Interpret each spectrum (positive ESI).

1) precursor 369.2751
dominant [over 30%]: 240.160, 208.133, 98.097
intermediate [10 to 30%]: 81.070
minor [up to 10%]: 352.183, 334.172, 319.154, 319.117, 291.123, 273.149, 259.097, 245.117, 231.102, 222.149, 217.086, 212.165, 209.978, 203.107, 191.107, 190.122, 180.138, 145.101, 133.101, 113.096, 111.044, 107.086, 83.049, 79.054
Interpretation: Ion C20H37N2O4+, likely [M+H]+ of C20H36N2O4; structure open. This scan alone may not settle the call. RT = 6.8 min.
Peak formulas, by exact mass: 81.070 = C6H9+ | 98.097 = C6H12N+ | 113.096 = C7H13O+ | 180.138 = C11H18NO+ | 208.133 = C12H18NO2+ | 212.165 = C12H22NO2+ | 222.149 = C13H20NO2+ | 240.160 = C13H22NO3+

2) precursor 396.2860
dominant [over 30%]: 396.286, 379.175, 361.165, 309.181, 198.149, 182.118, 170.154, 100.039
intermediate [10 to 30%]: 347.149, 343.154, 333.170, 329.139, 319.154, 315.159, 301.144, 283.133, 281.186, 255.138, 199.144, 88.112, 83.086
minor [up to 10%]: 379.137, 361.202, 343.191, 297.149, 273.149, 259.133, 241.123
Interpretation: Composition C21H38N3O4+; not identified further. This scan alone may not settle the call. RT = 6.9 min.
Peak formulas, by exact mass: 83.086 = C6H11+ | 88.112 = C5H14N+ | 100.039 = C4H6NO2+ | 170.154 = C10H20NO+ | 182.118 = C10H16NO2+ | 198.149 = C11H20NO2+ | 199.144 = C10H19N2O2+ | 281.186 = C15H25N2O3+ | 309.181 = C16H25N2O4+ loss of C5H13N | 396.286 = precursor

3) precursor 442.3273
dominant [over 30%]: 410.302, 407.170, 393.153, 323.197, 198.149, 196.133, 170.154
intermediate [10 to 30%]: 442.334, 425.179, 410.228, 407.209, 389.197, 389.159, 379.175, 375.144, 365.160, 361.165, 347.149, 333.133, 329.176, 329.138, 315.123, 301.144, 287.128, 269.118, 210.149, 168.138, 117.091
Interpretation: Tentative composition C23H44N3O5+. Much of the strong signal is not assigned to this ion. RT = 7.0 min

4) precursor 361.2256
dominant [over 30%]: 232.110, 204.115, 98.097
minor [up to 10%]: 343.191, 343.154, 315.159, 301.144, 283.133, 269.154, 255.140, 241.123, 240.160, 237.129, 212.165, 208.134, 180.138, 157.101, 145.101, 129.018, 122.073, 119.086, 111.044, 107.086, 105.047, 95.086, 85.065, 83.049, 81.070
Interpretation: Low-mass fragments fit 129.018 C5H5O4+, 98.097 C6H12N+, 81.070 C6H9+. Formula: undetermined. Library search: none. RT = 7.5 min

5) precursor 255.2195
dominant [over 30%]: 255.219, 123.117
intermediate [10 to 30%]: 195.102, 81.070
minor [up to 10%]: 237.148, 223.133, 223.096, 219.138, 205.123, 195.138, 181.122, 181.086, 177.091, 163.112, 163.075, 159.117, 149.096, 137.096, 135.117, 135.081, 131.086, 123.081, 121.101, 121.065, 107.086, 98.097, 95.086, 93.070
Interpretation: Low-mass fragments fit 98.097 C6H12N+. Formula: undetermined. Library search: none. RT = 7.5 min

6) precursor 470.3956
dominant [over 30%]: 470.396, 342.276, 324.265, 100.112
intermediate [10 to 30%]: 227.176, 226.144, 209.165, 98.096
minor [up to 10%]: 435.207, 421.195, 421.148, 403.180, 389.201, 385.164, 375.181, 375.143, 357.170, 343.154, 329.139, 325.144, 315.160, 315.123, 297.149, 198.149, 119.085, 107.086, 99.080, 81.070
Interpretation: Low-mass fragments fit 100.112 C6H14N+, 98.096 C6H12N+. Formula candidates: C26H52N3O4+, score 0.12. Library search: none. RT = 7.5 min

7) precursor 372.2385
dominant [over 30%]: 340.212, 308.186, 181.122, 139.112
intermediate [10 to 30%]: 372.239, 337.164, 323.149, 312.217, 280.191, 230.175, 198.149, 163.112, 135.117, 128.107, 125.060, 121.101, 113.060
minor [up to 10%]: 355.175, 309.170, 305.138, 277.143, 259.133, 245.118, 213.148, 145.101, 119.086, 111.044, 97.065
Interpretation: Ion C19H34NO6+, likely [M+H]+ of C19H33NO6; structure open. RT = 7.6 min.
Peak formulas, by exact mass: 97.065 = C6H9O+ | 111.044 = C6H7O2+ | 113.060 = C6H9O2+ | 119.086 = C9H11+ | 121.101 = C9H13+ | 125.060 = C7H9O2+ | 128.107 = C7H14NO+ | 135.117 = C10H15+ | 139.112 = C9H15O+ | 145.101 = C11H13+ | 163.112 = C11H15O+ | 181.122 = C11H17O2+ | 198.149 = C11H20NO2+ | 213.148 = C12H21O3+ | 230.175 = C12H24NO3+ | 259.133 = C16H19O3+ | 277.143 = C16H21O4+ loss of C3H13NO2 | 280.191 = C16H26NO3+ loss of C3H8O3 | 308.186 = C17H26NO4+ loss of C2H8O2 | 309.170 = C17H25O5+ loss of C2H9NO | 312.217 = C17H30NO4+ loss of C2H4O2 | 340.212 = C18H30NO5+ loss of CH4O | 372.239 = precursor

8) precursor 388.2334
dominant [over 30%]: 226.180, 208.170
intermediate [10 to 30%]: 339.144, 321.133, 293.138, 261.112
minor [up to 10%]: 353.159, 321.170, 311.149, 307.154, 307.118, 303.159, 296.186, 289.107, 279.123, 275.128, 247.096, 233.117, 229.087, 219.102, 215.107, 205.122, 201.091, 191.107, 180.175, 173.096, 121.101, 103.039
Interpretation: Tentative composition C19H34NO7+. RT = 7.7 min.
Peak formulas, by exact mass: 103.039 = C4H7O3+ | 173.096 = C12H13O+ | 180.175 = C12H22N+ | 201.091 = C13H13O2+ | 208.170 = C13H22NO+ | 226.180 = C13H24NO2+ | 275.128 = C16H19O4+ | 293.138 = C16H21O5+ loss of C3H13NO2 | 296.186 = C16H26NO4+ loss of C3H8O3 | 311.149 = C16H23O6+ loss of C3H11NO | 321.170 = C18H25O5+ loss of CH9NO2

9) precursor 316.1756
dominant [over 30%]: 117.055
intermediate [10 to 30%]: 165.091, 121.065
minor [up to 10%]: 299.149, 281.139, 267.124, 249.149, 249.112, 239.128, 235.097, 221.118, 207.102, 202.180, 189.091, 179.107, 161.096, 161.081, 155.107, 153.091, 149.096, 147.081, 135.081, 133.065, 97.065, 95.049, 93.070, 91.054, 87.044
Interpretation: Tentatively methyl 2-[2-[2-(2-phenoxyethoxy)ethoxy]ethoxy]acetate, COC(=O)COCCOCCOCCOc1ccccc1 or a related isomer (C15H22O6, [M+NH4]+). RT = 7.9 min.
Peak formulas, by exact mass: 87.044 = C4H7O2+ | 93.070 = C7H9+ | 117.055 = C5H9O3+ | 121.065 = C8H9O+ | 135.081 = C9H11O+ | 165.091 = C10H13O2+ | 202.180 = C11H24NO2+ | 221.118 = C13H17O3+ loss of C2H9NO3 | 299.149 = C15H23O6+ loss of NH3
Candidates for C15H22O6 [M+NH4]+, with the chance of each: methyl 2-[2-[2-(2-phenoxyethoxy)ethoxy]ethoxy]acetate, COC(=O)COCCOCCOCCOc1ccccc1 0.43 | something else 0.57

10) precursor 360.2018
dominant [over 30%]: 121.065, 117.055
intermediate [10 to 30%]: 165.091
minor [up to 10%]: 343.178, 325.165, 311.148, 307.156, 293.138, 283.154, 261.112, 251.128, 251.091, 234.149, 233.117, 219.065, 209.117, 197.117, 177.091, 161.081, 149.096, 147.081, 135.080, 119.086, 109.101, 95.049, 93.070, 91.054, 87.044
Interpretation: [M+NH4]+ of C17H26O7, probably COC(=O)COCCOCCOCCOCCOc1ccccc1. Class: Phenol ethers. RT = 8.0 min.
Peak formulas, by exact mass: 87.044 = C4H7O2+ | 93.070 = C7H9+ | 117.055 = C5H9O3+ | 121.065 = C8H9O+ | 135.080 = C9H11O+ | 161.081 = C7H13O4+ | 165.091 = C10H13O2+ | 209.117 = C12H17O3+ | 325.165 = C17H25O6+ loss of H2O + NH3
Candidates for C17H26O7 [M+NH4]+, with the chance of each: COC(=O)COCCOCCOCCOCCOc1ccccc1 0.71 | something else 0.29

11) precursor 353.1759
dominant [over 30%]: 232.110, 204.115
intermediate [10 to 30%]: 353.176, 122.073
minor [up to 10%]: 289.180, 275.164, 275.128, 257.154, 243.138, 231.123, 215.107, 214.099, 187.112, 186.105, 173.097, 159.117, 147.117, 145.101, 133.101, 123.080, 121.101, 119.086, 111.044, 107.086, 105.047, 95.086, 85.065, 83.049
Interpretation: Ion C16H31Cl2N2O2+, likely [M+H]+ of C16H30Cl2N2O2; structure open. RT = 8.1 min.
Peak formulas, by exact mass: 85.065 = C5H9O+ | 105.047 = C5H10Cl+ | 122.073 = C5H13ClN+ | 204.115 = C10H19ClNO+ | 232.110 = C11H19ClNO2+ | 353.176 = precursor
Candidates for C16H30Cl2N2O2 [M+H]+, with the chance of each: O=C(CCCCC(=O)NCCCCCCl)NCCCCCCl (in silico) 0.14 | something else 0.86

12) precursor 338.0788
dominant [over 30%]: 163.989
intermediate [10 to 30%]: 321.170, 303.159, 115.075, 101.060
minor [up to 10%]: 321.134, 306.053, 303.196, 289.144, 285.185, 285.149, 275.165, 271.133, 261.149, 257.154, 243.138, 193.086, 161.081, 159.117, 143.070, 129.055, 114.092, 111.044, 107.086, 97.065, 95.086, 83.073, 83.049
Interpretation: Low-mass fragments fit 143.070 C7H11O3+, 129.055 C6H9O3+, 115.075 C6H11O2+, 111.044 C6H7O2+, 101.060 C5H9O2+. Formula candidates: C16H17ClNO5+, score 0.18. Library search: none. RT = 8.2 min

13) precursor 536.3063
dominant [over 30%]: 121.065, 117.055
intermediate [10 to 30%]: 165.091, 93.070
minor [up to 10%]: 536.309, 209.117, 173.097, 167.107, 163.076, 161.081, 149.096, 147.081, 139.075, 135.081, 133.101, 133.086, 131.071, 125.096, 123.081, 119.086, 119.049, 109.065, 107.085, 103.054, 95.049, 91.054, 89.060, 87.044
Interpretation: Tentatively COC(=O)COCCOCCOCCOCCOCCOCCOCCOCCOc1ccccc1 (C25H42O11, [M+NH4]+). Class: Phenol ethers. RT = 8.2 min.
Peak formulas, by exact mass: 87.044 = C4H7O2+ | 89.060 = C4H9O2+ | 93.070 = C7H9+ | 95.049 = C6H7O+ | 117.055 = C5H9O3+ | 121.065 = C8H9O+ | 147.081 = C10H11O+ | 161.081 = C7H13O4+ | 165.091 = C10H13O2+ | 209.117 = C12H17O3+ | 536.309 = precursor
Candidates for C25H42O11 [M+NH4]+, with the chance of each: COC(=O)COCCOCCOCCOCCOCCOCCOCCOCCOc1ccccc1 0.57 | O=C(O)CCOCCOCCOCCOCCOCCOCCOCCOCCOc1ccccc1 0.08 | something else 0.35

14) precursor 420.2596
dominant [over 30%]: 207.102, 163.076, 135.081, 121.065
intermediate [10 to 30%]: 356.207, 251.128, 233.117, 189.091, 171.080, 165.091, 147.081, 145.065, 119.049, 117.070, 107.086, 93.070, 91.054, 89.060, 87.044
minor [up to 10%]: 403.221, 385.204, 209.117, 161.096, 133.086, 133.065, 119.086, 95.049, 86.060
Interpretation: Tentative composition C20H38NO8+. This ion alone may not settle the call. RT = 8.2 min.
Peak formulas, by exact mass: 86.060 = C4H8NO+ | 87.044 = C4H7O2+ | 89.060 = C4H9O2+ | 91.054 = C7H7+ | 93.070 = C7H9+ | 95.049 = C6H7O+ | 107.086 = C8H11+ | 117.070 = C9H9+ | 119.049 = C8H7O+ | 119.086 = C9H11+ | 121.065 = C8H9O+ | 133.065 = C9H9O+ | 133.086 = C6H13O3+ | 135.081 = C9H11O+ | 145.065 = C10H9O+ | 147.081 = C10H11O+ | 161.096 = C11H13O+ | 163.076 = C10H11O2+ | 165.091 = C10H13O2+ | 171.080 = C12H11O+ | 189.091 = C12H13O2+ | 207.102 = C12H15O3+ | 209.117 = C12H17O3+ | 356.207 = C18H30NO6+ loss of C2H8O2

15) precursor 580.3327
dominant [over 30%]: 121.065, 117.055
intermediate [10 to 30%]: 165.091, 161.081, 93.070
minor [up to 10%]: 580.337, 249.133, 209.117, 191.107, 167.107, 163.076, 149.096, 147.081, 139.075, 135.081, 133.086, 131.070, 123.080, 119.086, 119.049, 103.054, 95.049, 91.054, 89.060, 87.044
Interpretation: Tentatively COC(=O)COCCOCCOCCOCCOCCOCCOCCOCCOCCOc1ccccc1 (C27H46O12, [M+NH4]+). Class: Phenol ethers. RT = 8.2 min.
Peak formulas, by exact mass: 87.044 = C4H7O2+ | 89.060 = C4H9O2+ | 93.070 = C7H9+ | 117.055 = C5H9O3+ | 121.065 = C8H9O+ | 147.081 = C10H11O+ | 161.081 = C7H13O4+ | 165.091 = C10H13O2+ | 209.117 = C12H17O3+ | 580.337 = precursor
Candidates for C27H46O12 [M+NH4]+, with the chance of each: COC(=O)COCCOCCOCCOCCOCCOCCOCCOCCOCCOc1ccccc1 0.57 | O=C(O)CCOCCOCCOCCOCCOCCOCCOCCOCCOCCOc1ccccc1 0.06 | something else 0.37

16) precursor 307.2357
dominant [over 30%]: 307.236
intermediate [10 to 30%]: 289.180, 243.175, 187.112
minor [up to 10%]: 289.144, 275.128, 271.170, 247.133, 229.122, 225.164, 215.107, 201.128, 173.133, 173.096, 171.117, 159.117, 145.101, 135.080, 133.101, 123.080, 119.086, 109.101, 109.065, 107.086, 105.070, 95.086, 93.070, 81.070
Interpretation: Composition C16H32N2NaO2+; not identified further. This ion alone may not settle the call. RT = 8.3 min

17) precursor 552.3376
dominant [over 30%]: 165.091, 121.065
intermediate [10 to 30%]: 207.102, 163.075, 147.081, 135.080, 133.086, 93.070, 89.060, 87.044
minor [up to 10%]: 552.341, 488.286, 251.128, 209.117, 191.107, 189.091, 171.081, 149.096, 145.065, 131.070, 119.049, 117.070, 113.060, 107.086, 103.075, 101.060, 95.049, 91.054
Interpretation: Tentatively OCCOCCOCCOCCOCCOCCOCCOCCOCCOCCOc1ccccc1 or a related isomer (C26H46O11, [M+NH4]+). RT = 8.3 min.
Peak formulas, by exact mass: 87.044 = C4H7O2+ | 89.060 = C4H9O2+ | 91.054 = C7H7+ | 93.070 = C7H9+ | 95.049 = C6H7O+ | 103.075 = C5H11O2+ | 107.086 = C8H11+ | 113.060 = C6H9O2+ | 117.070 = C9H9+ | 119.049 = C8H7O+ | 121.065 = C8H9O+ | 133.086 = C6H13O3+ | 135.080 = C9H11O+ | 145.065 = C10H9O+ | 147.081 = C10H11O+ | 163.075 = C10H11O2+ | 165.091 = C10H13O2+ | 189.091 = C12H13O2+ | 207.102 = C12H15O3+ | 209.117 = C12H17O3+ | 251.128 = C14H19O4+ | 488.286 = C24H42NO9+ loss of C2H8O2 | 552.341 = precursor
Candidates for C26H46O11 [M+NH4]+, with the chance of each: OCCOCCOCCOCCOCCOCCOCCOCCOCCOCCOc1ccccc1 0.16 | something else 0.84

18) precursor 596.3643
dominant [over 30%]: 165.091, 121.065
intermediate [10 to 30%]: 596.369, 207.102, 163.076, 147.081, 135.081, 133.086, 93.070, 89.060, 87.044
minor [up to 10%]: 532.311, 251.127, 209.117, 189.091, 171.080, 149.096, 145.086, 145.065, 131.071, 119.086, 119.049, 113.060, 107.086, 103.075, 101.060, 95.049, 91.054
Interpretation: Tentatively OCCOCCOCCOCCOCCOCCOCCOCCOCCOCCOCCOc1ccccc1 or a related isomer (C28H50O12, [M+NH4]+). Class: Phenol ethers. RT = 8.3 min.
Peak formulas, by exact mass: 87.044 = C4H7O2+ | 89.060 = C4H9O2+ | 91.054 = C7H7+ | 93.070 = C7H9+ | 95.049 = C6H7O+ | 101.060 = C5H9O2+ | 103.075 = C5H11O2+ | 113.060 = C6H9O2+ | 119.049 = C8H7O+ | 121.065 = C8H9O+ | 131.071 = C6H11O3+ | 133.086 = C6H13O3+ | 135.081 = C9H11O+ | 145.065 = C10H9O+ | 147.081 = C10H11O+ | 149.096 = C10H13O+ | 163.076 = C10H11O2+ | 165.091 = C10H13O2+ | 207.102 = C12H15O3+ | 209.117 = C12H17O3+ | 251.127 = C14H19O4+ | 596.369 = precursor
Candidates for C28H50O12 [M+NH4]+, with the chance of each: OCCOCCOCCOCCOCCOCCOCCOCCOCCOCCOCCOc1ccccc1 0.43 | something else 0.57

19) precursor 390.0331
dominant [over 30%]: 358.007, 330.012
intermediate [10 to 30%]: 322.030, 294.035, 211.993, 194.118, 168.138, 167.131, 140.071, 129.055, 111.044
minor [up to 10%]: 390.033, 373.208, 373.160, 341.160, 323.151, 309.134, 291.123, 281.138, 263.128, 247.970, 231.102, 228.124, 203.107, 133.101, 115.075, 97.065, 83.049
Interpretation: Precursor loses CH4O to 358.007, C2H4O2 to 330.012. Low-mass fragments fit 168.138 C10H18NO+, 140.071 C7H10NO2+, 133.101 C10H13+, 129.055 C6H9O3+, 115.075 C6H11O2+, 111.044 C6H7O2+, 97.065 C6H9O+, 83.049 C5H7O+. Formula candidates: C16H18Cl2NO4S+, score 0.19. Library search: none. RT = 8.3 min

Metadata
Source given for the study: environmental samples
Mass spectrometer: Q Exactive
Study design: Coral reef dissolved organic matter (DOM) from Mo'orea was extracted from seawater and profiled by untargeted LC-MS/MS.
Method: Q Exactive LC-MS/MS, PPL extract
Material: seawater DOM (PPL extract)
Setting: coral reef, Mo'orea
Study: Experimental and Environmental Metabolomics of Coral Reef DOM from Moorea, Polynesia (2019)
